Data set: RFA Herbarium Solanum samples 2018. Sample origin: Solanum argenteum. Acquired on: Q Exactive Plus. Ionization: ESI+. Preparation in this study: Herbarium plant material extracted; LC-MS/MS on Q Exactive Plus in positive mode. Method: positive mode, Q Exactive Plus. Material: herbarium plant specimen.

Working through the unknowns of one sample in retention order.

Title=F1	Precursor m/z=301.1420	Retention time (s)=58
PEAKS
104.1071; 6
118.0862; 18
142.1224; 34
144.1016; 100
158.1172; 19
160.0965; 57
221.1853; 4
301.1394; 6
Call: Low-mass fragments fit 158.1172 C8H16NO2+, 144.1016 C7H14NO2+, 142.1224 C8H16NO+, 118.0862 C5H12NO2+, 104.1071 C5H14NO+. Formula candidates: C12H22N4O3P+ (95% of fragment height).

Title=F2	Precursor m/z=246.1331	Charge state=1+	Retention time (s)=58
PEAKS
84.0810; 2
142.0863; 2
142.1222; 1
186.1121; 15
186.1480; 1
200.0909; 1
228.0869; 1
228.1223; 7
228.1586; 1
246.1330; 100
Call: Losses from the precursor: H2O to 228.1223, C2H4O2 to 186.1121, C6H10O5 to 84.0810. [M+H]+ of C11H19NO5; best candidate, uncertain: CC(=O)CC(C)NC(C(=O)O)C(C)OC(C)=O. Class: Carboxylic acids and derivatives. Confidence 0.59.
Possible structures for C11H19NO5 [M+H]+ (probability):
  CC(=O)CC(C)NC(C(=O)O)C(C)OC(C)=O: 59%
  other: 41%

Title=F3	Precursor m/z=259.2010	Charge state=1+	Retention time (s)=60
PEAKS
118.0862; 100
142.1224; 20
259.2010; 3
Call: Fragments: 142.1224 C8H16NO+, 118.0862 C5H12NO2+. Ion C13H27N2O3+, likely [M+H]+ of C13H26N2O3; structure open. Confidence 0.88.
